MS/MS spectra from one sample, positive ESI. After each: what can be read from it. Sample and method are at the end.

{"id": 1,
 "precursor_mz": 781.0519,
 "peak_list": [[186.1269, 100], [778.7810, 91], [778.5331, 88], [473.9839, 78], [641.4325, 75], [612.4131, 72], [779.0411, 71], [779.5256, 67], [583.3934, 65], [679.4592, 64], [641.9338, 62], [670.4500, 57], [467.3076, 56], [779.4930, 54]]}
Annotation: Tentative composition C34H21O22+. Much of the strong signal is not assigned to this ion. It comes off at 8.9 min.

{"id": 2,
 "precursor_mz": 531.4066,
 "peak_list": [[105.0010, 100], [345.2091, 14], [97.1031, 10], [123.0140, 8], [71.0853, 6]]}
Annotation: Likely CCCCCCCCCCCCOC(=O)CCSCCC(=O)OCCCCCCC(O)CCCCC or a close isomer (C30H58O5S, [M+H]+). Likely class: Carboxylic acids and derivatives. (p = 0.78). It comes off at 7.6 min.
Peak formulas, by exact mass: 345.2091 = C18H33O4S+ (C12H26O lost) | 105.0010 = C3H5O2S+ | 71.0853 = C5H11+
Possible structures for C30H58O5S [M+H]+ (probability): 0.23 Didodecyl 3,3'-sulphinylbispropionate, CCCCCCCCCCCCOC(=O)CC[S+]([O-])CCC(=O)OCCCCCCCCCCCC | 0.12 CCCCCCCCCCCCOC(=O)CCSCCC(=O)OCCCCCCC(O)CCCCC | 0.03 CCCCCCCCCCCCOC(=O)CCSCC(O)C(=O)OCCCCCCCCCCCC | 0.62 not listed

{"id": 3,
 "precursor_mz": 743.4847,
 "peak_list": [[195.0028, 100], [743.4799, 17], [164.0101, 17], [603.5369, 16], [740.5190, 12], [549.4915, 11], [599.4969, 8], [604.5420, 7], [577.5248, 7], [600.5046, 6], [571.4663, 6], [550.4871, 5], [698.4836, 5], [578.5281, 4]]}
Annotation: Likely formula C38H73O10P ([M+Na]+, ion C38H73NaO10P+). (p = 0.89). It comes off at 9.1 min.
Peak formulas, by exact mass: 743.4799 = C38H73NaO10P+ precursor | 603.5369 = C37H72NaO4+ (CHO6P lost) | 549.4915 = C35H65O4+ (C3H8NaO6P lost) | 195.0028 = C3H9NaO6P+

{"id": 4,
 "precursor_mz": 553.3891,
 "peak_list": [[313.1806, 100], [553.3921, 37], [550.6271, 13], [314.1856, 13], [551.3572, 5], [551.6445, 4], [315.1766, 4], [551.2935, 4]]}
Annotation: Tentative composition C30H58NaO5S+. (p = 0.71). It comes off at 7.6 min.
Peak formulas, by exact mass: 553.3921 = C30H58NaO5S+ precursor | 313.1806 = C15H30NaO3S+
Possible structures for C30H58O5S [M+Na]+ (probability): 0.37 Didodecyl 3,3'-sulphinylbispropionate, CCCCCCCCCCCCOC(=O)CC[S+]([O-])CCC(=O)OCCCCCCCCCCCC | 0.63 not listed

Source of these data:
Mass spectrometer: impact HD
Study design: An Akkermansia muciniphila biosynthetic gene cluster cloned in a vector (pCap05) was expressed in E. coli BL21. Extracts of BL21 cultures carrying the vector are compared with other cultures, the native Akkermansia, and media blanks to find the cluster's products.
Run type: blank
Title: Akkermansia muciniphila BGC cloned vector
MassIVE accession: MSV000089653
